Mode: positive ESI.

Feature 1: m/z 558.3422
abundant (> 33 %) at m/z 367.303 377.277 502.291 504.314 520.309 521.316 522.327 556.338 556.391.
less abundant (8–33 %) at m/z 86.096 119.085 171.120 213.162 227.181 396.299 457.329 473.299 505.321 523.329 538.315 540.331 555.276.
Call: Neutral losses: H2O to 540.331. Assigned ions: 119.085 C9H11+, 86.096 C5H12N+. Ion formula probably C32H48NO7+. Elutes at 274 s.

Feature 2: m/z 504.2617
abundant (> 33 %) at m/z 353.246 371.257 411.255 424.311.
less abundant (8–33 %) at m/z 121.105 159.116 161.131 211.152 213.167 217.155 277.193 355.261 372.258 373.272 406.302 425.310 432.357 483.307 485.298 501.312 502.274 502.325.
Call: Assigned ions: 411.255 C23H39O4S+, 213.167 C13H25S+, 211.152 C13H23S+, 159.116 C12H15+. Ion formula probably C24H42NO8S+. Much of the strong signal is not assigned to this ion. Elutes at 256 s.

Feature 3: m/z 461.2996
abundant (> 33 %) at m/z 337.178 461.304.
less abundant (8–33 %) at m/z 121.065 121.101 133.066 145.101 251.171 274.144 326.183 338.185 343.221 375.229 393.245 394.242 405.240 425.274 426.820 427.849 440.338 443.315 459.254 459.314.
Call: Small ions: 145.101 C11H13+, 121.101 C9H13+, 121.065 C8H9O+. No confident formula. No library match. Elutes at 300 s.

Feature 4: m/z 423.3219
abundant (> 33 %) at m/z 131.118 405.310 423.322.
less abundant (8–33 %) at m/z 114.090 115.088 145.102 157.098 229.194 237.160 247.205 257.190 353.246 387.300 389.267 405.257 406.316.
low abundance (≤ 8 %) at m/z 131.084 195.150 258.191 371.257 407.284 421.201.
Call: Neutral losses: H2O to 405.310, 2 H2O to 387.300. Fragments: 405.310 C24H41N2O3+, 157.098 C7H13N2O2+, 131.118 C6H15N2O+. Likely formula C24H42N2O4 ([M+H]+, ion C24H43N2O4+). Confidence 0.82. Elutes at 311 s.

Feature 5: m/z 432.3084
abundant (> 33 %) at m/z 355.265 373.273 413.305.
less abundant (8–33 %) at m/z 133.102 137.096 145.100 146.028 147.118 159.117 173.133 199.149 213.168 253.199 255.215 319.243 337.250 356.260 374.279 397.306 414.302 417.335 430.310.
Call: Ion formula probably C26H42NO4+. A better scan would help confirm this. Elutes at 276 s.

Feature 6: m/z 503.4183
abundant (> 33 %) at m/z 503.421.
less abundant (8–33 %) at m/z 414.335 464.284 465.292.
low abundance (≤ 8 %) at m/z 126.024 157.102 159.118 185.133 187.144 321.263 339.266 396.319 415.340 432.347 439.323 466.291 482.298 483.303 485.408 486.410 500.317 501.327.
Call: Neutral losses: H2O to 485.408. No confident formula. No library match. Elutes at 302 s.

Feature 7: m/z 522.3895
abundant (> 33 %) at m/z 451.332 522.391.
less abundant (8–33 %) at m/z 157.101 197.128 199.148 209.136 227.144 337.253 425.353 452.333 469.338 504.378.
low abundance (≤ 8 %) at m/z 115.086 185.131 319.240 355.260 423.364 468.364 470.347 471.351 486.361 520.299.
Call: Neutral losses: H2O to 504.378. Main product ions: 504.378 C29H50N3O4+, 451.332 C29H43N2O2+, 425.353 C28H45N2O+, 197.128 C10H17N2O2+. Likely formula C29H51N3O5 ([M+H]+, ion C29H52N3O5+). Class: Steroids and steroid derivatives. Confidence 0.90. Elutes at 276 s.
Possible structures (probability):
  CC(CCC(=O)NCCCCNC(N)=O)C1CCC2C3C(O)C(O)C4CC(O)CCC4(C)C3CCC12C as [M+H]+ 21%
  C=CC(=O)NCCNC(=O)CCC(C)C1CCC2C3C(O)CC4CC(O)CCC4(C)C3CC(O)C12C as [M+NH4]+ 15%
  none of these 64%

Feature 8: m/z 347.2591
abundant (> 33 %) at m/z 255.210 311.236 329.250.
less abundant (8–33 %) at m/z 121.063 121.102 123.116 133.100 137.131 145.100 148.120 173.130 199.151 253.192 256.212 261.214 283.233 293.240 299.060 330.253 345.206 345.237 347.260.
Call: Small ions: 123.116 C9H15+. No confident formula. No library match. Elutes at 340 s.

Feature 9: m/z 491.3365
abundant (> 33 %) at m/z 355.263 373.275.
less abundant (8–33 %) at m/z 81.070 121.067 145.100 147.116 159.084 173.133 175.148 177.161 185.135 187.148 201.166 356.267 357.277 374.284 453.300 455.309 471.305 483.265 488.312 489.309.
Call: Assigned ions: 355.263 C24H35O2+, 173.133 C13H17+. Ion formula probably C29H47O6+. Elutes at 274 s.

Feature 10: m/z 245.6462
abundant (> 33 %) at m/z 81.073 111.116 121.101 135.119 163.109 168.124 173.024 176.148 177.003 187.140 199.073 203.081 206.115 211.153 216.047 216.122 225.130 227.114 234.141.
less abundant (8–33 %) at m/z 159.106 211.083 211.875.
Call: No confident formula. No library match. Elutes at 333 s.

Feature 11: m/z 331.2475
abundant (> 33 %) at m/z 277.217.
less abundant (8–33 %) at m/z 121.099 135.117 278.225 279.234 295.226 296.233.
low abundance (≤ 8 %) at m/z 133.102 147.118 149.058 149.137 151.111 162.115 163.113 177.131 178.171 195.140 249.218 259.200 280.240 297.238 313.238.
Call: Neutral losses: 2 H2O to 295.226. Ion formula C18H35O5+; adduct and structure open. A better scan would help confirm this. Elutes at 325 s.

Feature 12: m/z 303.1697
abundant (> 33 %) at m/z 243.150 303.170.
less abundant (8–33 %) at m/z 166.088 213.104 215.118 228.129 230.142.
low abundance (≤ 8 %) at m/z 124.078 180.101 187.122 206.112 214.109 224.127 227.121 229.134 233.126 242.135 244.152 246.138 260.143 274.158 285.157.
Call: Ion formula probably C17H23N2O3+. A better scan would help confirm this. Elutes at 283 s.

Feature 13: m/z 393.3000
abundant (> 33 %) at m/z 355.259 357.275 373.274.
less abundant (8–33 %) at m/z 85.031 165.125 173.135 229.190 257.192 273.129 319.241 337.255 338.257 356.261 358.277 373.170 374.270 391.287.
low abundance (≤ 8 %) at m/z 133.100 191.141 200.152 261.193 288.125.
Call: Ion formula probably C24H41O4+. Elutes at 352 s.

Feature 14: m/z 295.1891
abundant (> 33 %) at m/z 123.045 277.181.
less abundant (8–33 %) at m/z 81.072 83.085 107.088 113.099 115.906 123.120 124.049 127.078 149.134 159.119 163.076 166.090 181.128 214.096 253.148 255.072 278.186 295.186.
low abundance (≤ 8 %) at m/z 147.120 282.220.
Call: Ion formula C17H27O4+; adduct and structure open. A better scan would help confirm this. Elutes at 328 s.

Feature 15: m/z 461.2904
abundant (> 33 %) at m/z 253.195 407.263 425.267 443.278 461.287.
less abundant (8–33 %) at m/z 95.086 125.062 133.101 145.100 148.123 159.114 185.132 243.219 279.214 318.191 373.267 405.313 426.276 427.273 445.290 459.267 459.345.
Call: Main product ions: 443.278 C27H39O5+, 425.267 C27H37O4+, 253.195 C19H25+. Ion formula probably C27H41O6+. Elutes at 274 s.

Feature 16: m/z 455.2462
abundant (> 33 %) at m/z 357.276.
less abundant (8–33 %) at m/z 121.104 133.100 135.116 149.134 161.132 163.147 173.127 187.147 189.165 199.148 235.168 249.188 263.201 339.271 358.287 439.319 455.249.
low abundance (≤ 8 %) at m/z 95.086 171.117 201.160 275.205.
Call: Peaks explained: 263.201 C17H27O2+, 161.132 C12H17+, 135.116 C10H15+, 133.100 C10H13+. Ion formula probably C24H39O6S+. Elutes at 293 s.

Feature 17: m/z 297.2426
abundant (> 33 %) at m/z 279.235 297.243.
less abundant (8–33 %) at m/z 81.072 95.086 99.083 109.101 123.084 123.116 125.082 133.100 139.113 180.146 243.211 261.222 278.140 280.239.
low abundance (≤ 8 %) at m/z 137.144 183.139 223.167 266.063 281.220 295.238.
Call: Neutral losses: 2 H2O to 261.222, 3 H2O to 243.211. Fragments: 261.222 C18H29O+, 109.101 C8H13+, 95.086 C7H11+. Ion formula C18H33O3+; adduct and structure open. Elutes at 268 s.

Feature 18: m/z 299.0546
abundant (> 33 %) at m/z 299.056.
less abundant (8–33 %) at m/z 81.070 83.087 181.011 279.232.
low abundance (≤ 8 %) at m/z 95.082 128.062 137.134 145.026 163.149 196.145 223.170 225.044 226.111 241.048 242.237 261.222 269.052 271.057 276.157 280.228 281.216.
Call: Ion formula probably C16H11O6+. A better scan would help confirm this. Elutes at 307 s.

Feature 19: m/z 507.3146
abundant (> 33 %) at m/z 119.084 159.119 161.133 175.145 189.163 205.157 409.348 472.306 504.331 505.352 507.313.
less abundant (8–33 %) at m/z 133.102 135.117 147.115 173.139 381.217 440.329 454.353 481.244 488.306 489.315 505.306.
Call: Small ions: 135.117 C10H15+. No confident formula. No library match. Elutes at 324 s.

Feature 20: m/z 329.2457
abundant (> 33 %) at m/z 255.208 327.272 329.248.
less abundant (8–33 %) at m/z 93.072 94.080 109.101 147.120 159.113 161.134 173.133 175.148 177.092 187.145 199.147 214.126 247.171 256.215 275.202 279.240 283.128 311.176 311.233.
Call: Small ions: 109.101 C8H13+. No confident formula. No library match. Elutes at 340 s.

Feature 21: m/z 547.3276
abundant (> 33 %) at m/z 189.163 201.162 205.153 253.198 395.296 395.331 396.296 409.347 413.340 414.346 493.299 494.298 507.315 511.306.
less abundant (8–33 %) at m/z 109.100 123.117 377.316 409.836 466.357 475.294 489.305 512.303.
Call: Neutral losses: 2 H2O to 511.306. Small ions: 123.117 C9H15+. No confident formula. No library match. Elutes at 322 s.

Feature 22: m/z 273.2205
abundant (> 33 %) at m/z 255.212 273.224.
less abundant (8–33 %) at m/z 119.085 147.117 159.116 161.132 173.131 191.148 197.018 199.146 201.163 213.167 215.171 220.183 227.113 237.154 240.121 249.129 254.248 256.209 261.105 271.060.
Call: Small ions: 161.132 C12H17+, 147.117 C11H15+, 119.085 C9H11+. No confident formula. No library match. Elutes at 242 s.

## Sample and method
Organism or sample type: Mus musculus
MS platform: maXis
Treatment: saline control
Material: cecum
Data set: CalTech murine model autism study
Keywords: mouse, autism, fecal, brain, placenta, intestine
Accession: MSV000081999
